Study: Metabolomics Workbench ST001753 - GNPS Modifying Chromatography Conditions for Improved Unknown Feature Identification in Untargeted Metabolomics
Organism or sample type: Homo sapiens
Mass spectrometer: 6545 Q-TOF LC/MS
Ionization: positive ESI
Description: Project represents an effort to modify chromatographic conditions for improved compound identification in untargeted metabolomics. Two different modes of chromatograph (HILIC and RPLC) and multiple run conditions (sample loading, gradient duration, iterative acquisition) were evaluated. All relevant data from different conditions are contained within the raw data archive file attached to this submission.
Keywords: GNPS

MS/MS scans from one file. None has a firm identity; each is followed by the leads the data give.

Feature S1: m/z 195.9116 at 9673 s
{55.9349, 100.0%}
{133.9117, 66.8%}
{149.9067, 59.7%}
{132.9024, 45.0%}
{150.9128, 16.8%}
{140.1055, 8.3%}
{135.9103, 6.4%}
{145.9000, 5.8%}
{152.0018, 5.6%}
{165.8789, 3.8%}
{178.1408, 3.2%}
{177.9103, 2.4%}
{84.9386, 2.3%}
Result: Likely inorganic or metal-containing ion. Estimated probability 0.80.

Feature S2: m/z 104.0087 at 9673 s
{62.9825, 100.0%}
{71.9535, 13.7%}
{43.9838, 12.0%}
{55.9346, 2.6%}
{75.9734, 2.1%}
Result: Likely inorganic or metal-containing ion. Estimated probability 0.80.

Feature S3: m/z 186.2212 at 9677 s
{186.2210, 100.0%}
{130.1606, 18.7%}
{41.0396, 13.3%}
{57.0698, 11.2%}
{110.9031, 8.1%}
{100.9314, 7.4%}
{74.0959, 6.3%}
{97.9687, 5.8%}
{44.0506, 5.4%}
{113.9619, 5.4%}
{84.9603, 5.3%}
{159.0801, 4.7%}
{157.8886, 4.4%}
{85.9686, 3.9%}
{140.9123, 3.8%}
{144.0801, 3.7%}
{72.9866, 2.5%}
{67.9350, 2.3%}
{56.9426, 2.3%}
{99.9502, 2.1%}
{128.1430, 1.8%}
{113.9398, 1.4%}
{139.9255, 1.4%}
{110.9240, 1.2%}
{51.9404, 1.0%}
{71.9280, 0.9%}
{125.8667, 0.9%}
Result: Composition C12H28N+; not identified further.

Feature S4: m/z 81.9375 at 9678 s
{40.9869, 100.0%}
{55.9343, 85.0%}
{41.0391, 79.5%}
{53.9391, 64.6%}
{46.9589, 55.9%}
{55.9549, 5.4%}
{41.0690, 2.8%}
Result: Likely inorganic or metal-containing ion. This scan alone may not settle the call. Estimated probability 0.78.

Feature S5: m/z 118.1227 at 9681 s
{59.0732, 100.0%}
{72.9372, 87.3%}
{44.0502, 66.5%} "C2H6N+"
{58.0654, 54.8%} "C3H8N+"
{72.0810, 40.2%} "C4H10N+"
{71.9293, 27.2%}
{100.1114, 20.2%} "C6H14N+"
{45.0340, 20.0%} "C2H5O+"
{74.0967, 18.7%} "C4H12N+"
{118.1225, 16.1%} "C6H16NO+ precursor"
{55.9348, 10.6%}
{46.0652, 9.0%} "C2H8N+"
{89.9395, 6.9%}
{85.9436, 5.4%}
{67.9357, 3.9%}
{53.9386, 2.7%}
{61.9398, 2.3%}
{56.9424, 2.1%}
{56.0507, 2.1%}
Result: Likely N,N-Diethylethanolamine, CCN(CC)CCO (C6H15NO, [M+H]+). Class: Organonitrogen compounds. Estimated probability 0.84.
Possible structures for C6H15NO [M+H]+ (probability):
- 84% N,N-Diethylethanolamine, CCN(CC)CCO
- 16% none of these

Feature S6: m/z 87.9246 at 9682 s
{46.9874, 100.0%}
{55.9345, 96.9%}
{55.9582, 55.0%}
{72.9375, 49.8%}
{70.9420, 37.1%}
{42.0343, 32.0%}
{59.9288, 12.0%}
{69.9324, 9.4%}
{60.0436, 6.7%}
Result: Likely inorganic or metal-containing ion. Estimated probability 0.80.

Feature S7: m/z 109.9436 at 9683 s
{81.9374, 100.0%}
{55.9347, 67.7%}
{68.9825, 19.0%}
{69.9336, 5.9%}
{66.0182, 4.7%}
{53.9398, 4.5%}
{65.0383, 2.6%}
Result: Likely inorganic or metal-containing ion. Estimated probability 0.80.

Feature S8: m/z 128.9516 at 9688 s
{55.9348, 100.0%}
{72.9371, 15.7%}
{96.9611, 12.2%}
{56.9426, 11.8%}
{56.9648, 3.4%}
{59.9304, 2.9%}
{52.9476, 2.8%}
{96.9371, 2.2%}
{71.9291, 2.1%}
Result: Likely inorganic or metal-containing ion. Estimated probability 0.80.

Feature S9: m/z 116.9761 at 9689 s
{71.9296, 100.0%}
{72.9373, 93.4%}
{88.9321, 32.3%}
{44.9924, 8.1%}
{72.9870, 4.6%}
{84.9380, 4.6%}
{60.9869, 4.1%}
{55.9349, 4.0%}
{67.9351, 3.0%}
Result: Likely inorganic or metal-containing ion. Estimated probability 0.80.

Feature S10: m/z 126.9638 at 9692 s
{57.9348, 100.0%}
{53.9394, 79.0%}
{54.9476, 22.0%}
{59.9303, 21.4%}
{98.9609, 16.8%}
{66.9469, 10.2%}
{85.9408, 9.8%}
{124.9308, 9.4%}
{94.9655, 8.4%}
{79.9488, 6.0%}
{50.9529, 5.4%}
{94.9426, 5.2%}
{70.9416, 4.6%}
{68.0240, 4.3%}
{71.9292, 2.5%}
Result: Likely inorganic or metal-containing ion. Estimated probability 0.80.

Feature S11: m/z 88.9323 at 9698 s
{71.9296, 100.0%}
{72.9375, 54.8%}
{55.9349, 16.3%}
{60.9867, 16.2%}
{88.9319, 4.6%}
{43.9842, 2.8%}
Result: Likely inorganic or metal-containing ion. Estimated probability 0.80.

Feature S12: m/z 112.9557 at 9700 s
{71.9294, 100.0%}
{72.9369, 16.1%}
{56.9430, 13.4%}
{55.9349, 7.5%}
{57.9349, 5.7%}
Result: Likely inorganic or metal-containing ion. Estimated probability 0.80.

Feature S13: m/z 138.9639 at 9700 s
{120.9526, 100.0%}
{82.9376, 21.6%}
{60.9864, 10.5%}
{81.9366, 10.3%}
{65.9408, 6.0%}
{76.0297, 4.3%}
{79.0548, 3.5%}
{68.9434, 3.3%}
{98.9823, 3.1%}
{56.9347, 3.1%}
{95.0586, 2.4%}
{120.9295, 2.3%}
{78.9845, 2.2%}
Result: Likely inorganic or metal-containing ion. Estimated probability 0.80.

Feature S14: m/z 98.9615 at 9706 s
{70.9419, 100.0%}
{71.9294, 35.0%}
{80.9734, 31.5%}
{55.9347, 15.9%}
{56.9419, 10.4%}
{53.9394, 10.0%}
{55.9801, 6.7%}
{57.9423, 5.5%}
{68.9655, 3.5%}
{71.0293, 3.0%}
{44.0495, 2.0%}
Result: Likely inorganic or metal-containing ion. Estimated probability 0.80.

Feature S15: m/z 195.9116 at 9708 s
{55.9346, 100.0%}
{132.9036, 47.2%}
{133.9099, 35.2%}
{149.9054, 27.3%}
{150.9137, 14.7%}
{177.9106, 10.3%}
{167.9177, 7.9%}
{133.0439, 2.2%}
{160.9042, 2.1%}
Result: Likely inorganic or metal-containing ion. Estimated probability 0.80.
